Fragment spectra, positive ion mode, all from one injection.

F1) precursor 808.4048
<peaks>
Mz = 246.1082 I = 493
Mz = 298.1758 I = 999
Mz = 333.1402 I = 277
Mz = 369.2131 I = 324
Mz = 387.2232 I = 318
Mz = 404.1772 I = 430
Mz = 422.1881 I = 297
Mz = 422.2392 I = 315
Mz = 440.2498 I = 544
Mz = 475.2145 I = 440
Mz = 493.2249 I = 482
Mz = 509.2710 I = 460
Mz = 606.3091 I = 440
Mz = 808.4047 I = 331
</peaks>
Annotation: No confident match or formula. Retention 1.8 min.

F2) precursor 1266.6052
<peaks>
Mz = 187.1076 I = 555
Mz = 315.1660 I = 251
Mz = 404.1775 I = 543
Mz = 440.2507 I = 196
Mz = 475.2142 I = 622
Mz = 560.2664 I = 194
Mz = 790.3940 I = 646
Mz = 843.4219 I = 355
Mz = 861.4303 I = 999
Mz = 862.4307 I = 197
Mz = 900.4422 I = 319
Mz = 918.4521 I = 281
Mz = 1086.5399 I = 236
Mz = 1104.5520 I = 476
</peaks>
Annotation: Neutral losses: C6H10O5 to 1104.5520, C6H12O6 to 1086.5399. Retention 2.2 min.

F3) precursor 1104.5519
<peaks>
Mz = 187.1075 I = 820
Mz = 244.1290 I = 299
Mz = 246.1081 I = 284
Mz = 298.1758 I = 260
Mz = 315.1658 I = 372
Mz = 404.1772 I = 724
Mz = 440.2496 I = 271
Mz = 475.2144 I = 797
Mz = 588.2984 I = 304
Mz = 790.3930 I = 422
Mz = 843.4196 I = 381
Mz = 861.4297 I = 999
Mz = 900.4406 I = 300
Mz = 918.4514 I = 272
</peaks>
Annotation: No annotation. Retention 2.2 min.

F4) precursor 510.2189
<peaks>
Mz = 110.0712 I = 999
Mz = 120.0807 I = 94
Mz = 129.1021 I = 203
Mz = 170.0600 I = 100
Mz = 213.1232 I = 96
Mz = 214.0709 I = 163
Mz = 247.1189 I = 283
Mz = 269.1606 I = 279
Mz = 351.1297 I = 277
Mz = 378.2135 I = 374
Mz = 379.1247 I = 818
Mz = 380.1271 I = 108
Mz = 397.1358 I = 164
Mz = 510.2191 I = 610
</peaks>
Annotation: Formula candidates: C22H32N5O9+ (score 0.27, explains 93%). Small ions: 120.0807 C8H10N+, 110.0712 C5H8N3+. Possible markers: 110.0712 (histidine immonium). Retention 2.4 min.

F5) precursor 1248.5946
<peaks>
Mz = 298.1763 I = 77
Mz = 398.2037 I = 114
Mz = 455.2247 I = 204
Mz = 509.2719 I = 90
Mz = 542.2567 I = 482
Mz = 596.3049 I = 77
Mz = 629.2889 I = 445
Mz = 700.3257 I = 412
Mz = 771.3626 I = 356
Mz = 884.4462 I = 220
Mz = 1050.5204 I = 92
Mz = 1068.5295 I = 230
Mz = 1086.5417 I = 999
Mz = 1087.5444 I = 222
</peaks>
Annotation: Neutral losses: C6H10O5 to 1086.5417, C6H12O6 to 1068.5295. Retention 2.5 min.

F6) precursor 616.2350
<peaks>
Mz = 129.1021 I = 42 assignment = C6H13N2O+
Mz = 188.1028 I = 95 assignment = C7H14N3O3+
Mz = 251.1024 I = 43 assignment = C12H15N2O4+
Mz = 293.1241 I = 109
Mz = 344.2038 I = 147
Mz = 429.1401 I = 61 assignment = C20H21N4O7+
Mz = 480.2198 I = 999 assignment = C20H30N7O7+
Mz = 481.2225 I = 135
Mz = 616.2353 I = 367 assignment = C27H34N7O10+ precursor
</peaks>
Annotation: [M+H]+ of C27H33N7O10; a weak lead is Heterobactin A, NC(=NCCCC(NC(=O)c1cccc(O)c1O)C(=O)NCC(=O)NC1CCCN(O)C1=O)NC(=O)c1cccc(O)c1O or something close to it. Class: Carboxylic acids and derivatives. (p = 0.52). Retention 2.8 min.
Structure candidates for C27H33N7O10 [M+H]+, most likely first: Heterobactin A, NC(=NCCCC(NC(=O)c1cccc(O)c1O)C(=O)NCC(=O)NC1CCCN(O)C1=O)NC(=O)c1cccc(O)c1O 52% | not listed 48%

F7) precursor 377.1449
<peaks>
Mz = 244.0953 I = 150
Mz = 256.0954 I = 50
Mz = 257.1031 I = 999
Mz = 258.1070 I = 79
Mz = 282.0871 I = 79 assignment = C15H12N3O3+ (loss of C2H9NO3)
Mz = 360.1187 I = 169 assignment = C17H18N3O6+ (loss of NH3)
Mz = 377.1448 I = 72 assignment = C17H21N4O6+ precursor
</peaks>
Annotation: [M+H]+ of C17H20N4O6, probably Riboflavin, Cc1cc2nc3c(=O)[nH]c(=O)nc-3n(CC(O)C(O)C(O)CO)c2cc1C. Class: Pteridines and derivatives. (p = 0.80). Retention 3.0 min.
Structure candidates for C17H20N4O6 [M+H]+, most likely first: Riboflavin, Cc1cc2nc3c(=O)[nH]c(=O)nc-3n(CC(O)C(O)C(O)CO)c2cc1C 80% | not listed 20%

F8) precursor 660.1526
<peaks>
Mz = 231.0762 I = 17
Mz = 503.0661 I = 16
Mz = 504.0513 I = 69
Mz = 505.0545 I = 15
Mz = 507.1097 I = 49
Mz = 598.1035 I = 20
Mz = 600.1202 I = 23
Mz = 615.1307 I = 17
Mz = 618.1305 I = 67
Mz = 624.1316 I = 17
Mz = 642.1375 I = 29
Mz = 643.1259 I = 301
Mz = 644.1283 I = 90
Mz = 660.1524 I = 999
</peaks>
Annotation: Formula candidates: C23H29F3N3O16+ (score 0.35, explains 100%). Neutral losses: NH3 to 643.1259. Retention 3.9 min.

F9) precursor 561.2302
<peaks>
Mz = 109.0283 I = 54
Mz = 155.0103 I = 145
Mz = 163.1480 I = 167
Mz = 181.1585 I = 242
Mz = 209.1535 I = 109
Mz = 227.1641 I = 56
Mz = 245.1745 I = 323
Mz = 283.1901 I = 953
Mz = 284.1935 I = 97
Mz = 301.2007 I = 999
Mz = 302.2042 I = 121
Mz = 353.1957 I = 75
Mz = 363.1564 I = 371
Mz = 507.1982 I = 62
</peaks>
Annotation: Formula candidates: C27H38NaO11+ (score 0.20, explains 93%). Small ions: 163.1480 C12H19+. Retention 4.2 min.

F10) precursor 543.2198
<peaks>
Mz = 109.0283 I = 275 assignment = C6H5O2+
Mz = 155.0101 I = 563
Mz = 163.1480 I = 223 assignment = C12H19+
Mz = 181.1586 I = 523 assignment = C12H21O+
Mz = 199.1685 I = 82 assignment = C12H23O2+
Mz = 209.1534 I = 221 assignment = C13H21O2+
Mz = 229.1547 I = 147
Mz = 245.1744 I = 423 assignment = C13H25O4+
Mz = 261.0367 I = 123 assignment = C11H10NaO6+
Mz = 283.1901 I = 999 assignment = C16H27O4+
Mz = 301.2002 I = 405
Mz = 353.1960 I = 211 assignment = C19H29O6+
Mz = 363.1558 I = 674 assignment = C21H24NaO4+
Mz = 433.1617 I = 133
</peaks>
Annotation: Best ion formula, uncertain: C27H36NaO10+. (p = 0.60). Retention 4.2 min.

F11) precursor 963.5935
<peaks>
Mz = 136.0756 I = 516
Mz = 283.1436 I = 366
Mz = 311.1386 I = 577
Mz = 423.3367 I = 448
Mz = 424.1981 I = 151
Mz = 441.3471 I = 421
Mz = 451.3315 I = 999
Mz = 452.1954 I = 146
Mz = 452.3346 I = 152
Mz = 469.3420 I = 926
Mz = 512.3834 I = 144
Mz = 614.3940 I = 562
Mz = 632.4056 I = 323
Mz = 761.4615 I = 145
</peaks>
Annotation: Not annotated. Retention 8.5 min.

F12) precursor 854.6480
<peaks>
Mz = 127.1480 I = 216 assignment = C9H19+
Mz = 149.0232 I = 999 assignment = C8H5O3+
Mz = 167.0336 I = 130 assignment = C8H7O4+
Mz = 193.8964 I = 41
Mz = 275.1642 I = 77 assignment = C17H23O3+
Mz = 293.1745 I = 152 assignment = C17H25O4+
Mz = 305.0245 I = 32
Mz = 333.1920 I = 37
Mz = 336.3400 I = 38
Mz = 419.3157 I = 67 assignment = C26H43O4+
Mz = 441.3571 I = 38
Mz = 775.5775 I = 44
</peaks>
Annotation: Best ion formula, uncertain: C52H88NO8+. Another ion of the same compound would help confirm this. (p = 0.52). Retention 8.9 min.

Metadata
Organism: Streptomyces sp.
Mass spectrometer: Q Exactive
Preparation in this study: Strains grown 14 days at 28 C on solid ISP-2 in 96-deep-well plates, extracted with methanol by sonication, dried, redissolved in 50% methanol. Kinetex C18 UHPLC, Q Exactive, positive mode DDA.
Extract: methanol
Time: 14 days
Medium: ISP-2 agar
Method: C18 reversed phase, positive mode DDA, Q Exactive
Material: culture extract
Project: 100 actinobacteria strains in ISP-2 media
